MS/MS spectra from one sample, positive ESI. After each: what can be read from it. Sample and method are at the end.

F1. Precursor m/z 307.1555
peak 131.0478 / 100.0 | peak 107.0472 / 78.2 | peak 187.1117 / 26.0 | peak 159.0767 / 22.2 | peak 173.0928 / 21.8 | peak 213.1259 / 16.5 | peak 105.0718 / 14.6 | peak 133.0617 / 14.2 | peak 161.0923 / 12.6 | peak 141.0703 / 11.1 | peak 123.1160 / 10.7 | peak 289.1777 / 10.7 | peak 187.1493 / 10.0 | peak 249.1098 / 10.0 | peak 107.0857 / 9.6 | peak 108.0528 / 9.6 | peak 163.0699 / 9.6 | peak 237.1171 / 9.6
Ion formula probably C17H23O5+. Observed at 212 s.
Peaks:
- 249.1098: C14H17O4+
- 213.1259: C15H17O+
- 187.1493: C14H19+
- 187.1117: C13H15O+
- 141.0703: C11H9+
- 131.0478: C9H7O+
- 123.1160: C9H15+
- 107.0857: C8H11+
- 107.0472: C7H7O+

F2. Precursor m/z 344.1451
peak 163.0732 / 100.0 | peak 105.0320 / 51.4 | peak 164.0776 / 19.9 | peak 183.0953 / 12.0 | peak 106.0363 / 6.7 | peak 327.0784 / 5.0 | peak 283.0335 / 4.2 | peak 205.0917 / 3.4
Ion formula probably C19H22NO5+. This scan alone may not settle the call. Observed at 69 s.
Peaks:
- 163.0732: C10H11O2+
- 105.0320: C7H5O+

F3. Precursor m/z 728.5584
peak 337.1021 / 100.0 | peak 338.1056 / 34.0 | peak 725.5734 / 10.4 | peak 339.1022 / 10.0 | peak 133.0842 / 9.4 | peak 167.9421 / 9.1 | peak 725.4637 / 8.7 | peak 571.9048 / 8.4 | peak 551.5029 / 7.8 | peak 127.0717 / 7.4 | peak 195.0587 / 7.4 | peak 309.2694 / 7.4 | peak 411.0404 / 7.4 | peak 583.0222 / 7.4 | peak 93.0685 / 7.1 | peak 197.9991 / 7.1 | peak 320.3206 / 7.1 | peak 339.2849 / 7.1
Ion formula probably C41H79NO7P+. Observed at 512 s.

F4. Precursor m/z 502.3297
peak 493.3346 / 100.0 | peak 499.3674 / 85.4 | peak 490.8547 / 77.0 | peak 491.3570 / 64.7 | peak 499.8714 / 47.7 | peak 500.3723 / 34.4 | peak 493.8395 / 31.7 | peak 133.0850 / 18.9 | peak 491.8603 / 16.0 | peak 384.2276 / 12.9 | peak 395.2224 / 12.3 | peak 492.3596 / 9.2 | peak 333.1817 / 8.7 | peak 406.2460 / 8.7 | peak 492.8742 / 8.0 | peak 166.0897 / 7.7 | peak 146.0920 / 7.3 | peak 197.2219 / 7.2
Ion formula probably C25H48N3O5S+. The call may need more than this one scan. Much of the strong signal is not assigned to this ion. Observed at 427 s.

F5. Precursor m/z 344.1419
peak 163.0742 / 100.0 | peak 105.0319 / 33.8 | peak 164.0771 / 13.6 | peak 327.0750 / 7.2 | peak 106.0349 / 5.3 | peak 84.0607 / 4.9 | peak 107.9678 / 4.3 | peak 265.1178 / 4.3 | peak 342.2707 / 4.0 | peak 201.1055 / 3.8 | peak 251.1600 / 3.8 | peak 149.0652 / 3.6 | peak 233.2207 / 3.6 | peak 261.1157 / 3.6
Ion formula probably C16H23O8+. The selected precursor is its M+1 isotope peak. Observed at 526 s.

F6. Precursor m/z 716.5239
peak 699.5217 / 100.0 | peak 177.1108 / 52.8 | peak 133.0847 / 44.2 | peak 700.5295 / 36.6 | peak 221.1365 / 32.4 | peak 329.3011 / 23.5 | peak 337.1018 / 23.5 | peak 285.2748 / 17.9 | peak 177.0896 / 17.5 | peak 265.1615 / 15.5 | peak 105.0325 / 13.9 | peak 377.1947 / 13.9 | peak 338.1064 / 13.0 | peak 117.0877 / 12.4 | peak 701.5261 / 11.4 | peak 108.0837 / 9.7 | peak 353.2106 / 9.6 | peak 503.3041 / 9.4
Ion formula probably C35H74NO13+. Observed at 435 s.
Peaks:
- 503.3041: C22H47O12+
- 377.1947: C21H29O6+
- 353.2106: C23H29O3+
- 338.1064: C12H20NO10+
- 329.3011: C20H41O3+
- 285.2748: C18H37O2+
- 265.1615: C12H25O6+
- 221.1365: C10H21O5+
- 177.1108: C8H17O4+
- 177.0896: C11H13O2+
- 133.0847: C6H13O3+
- 105.0325: C7H5O+
Chance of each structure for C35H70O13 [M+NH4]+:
- CCCCCCCCCCCCCCOCCOCCOCCOCCOCCOCCOCCOCCOCCOCCOC(=O)O (in silico): 0.14
- not listed: 0.86

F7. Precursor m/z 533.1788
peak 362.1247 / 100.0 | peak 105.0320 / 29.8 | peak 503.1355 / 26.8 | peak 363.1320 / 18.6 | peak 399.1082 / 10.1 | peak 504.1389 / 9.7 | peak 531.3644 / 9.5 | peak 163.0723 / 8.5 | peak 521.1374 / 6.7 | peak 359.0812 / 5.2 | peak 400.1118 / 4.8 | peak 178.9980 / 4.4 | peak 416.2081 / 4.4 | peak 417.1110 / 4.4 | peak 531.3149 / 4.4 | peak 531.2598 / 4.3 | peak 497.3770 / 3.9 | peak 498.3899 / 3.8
Ion formula probably C30H29O9+. This ion alone may not settle the call. Observed at 356 s.
Peaks:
- 503.1355: C28H23O9+
- 399.1082: C21H19O8+
- 363.1320: C26H19O2+
- 105.0320: C7H5O+

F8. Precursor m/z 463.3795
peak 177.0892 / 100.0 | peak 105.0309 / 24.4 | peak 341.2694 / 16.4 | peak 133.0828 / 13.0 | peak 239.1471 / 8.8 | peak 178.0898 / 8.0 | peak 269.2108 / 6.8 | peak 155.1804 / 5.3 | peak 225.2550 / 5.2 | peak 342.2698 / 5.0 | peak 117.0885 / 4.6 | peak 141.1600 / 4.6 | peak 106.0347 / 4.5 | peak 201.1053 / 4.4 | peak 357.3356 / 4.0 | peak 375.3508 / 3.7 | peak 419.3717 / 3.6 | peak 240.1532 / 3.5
Ion formula probably C29H51O4+. Observed at 481 s.
Peaks:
- 341.2694: C20H37O4+
- 269.2108: C16H29O3+
- 225.2550: C16H33+
- 177.0892: C11H13O2+
- 155.1804: C11H23+
- 117.0885: C6H13O2+
Chance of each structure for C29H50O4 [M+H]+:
- Alpha-Tocospiro A, CC(=O)C1(O)C(C)=C(C)C(=O)C12CCC(C)(CCCC(C)CCCC(C)CCCC(C)C)O2: 0.29
- CC(=O)C12OC(C)(CCCC(C)CCCC(C)CCCC(C)C)CCC1(O)C(=O)C(C)=C2C: 0.04
- not listed: 0.67

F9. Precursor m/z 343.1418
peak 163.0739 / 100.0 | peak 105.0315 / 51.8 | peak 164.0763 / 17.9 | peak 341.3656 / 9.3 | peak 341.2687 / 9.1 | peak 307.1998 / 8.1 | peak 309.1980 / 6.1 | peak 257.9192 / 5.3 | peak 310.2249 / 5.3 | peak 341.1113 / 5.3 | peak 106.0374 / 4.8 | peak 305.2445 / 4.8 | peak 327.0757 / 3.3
Ion formula probably C16H23O8+. This scan alone may not settle the call. Observed at 539 s.
Peaks:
- 163.0739: C10H11O2+
- 105.0315: C7H5O+

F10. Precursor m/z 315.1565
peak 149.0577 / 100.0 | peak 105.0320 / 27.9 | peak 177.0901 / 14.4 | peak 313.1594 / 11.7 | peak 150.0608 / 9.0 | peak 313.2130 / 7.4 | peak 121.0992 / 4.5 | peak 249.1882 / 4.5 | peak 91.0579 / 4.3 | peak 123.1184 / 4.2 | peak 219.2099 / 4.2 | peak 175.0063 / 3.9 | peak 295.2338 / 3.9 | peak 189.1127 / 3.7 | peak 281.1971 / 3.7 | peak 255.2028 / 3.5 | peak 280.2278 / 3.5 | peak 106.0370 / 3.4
Ion formula probably C17H24NaO4+. Observed at 358 s.
Peaks:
- 177.0901: C11H13O2+
Chance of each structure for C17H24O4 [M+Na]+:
- 2-octanoyloxyethyl benzoate, CCCCCCCC(=O)OCCOC(=O)c1ccccc1: 0.19
- 2-(2-ethylhexanoyloxy)ethyl benzoate, CCCCC(CC)C(=O)OCCOC(=O)c1ccccc1: 0.05
- not listed: 0.76

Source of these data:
Organism or sample type: Homo sapiens
Instrument: maXis
Material: skin swab
Project: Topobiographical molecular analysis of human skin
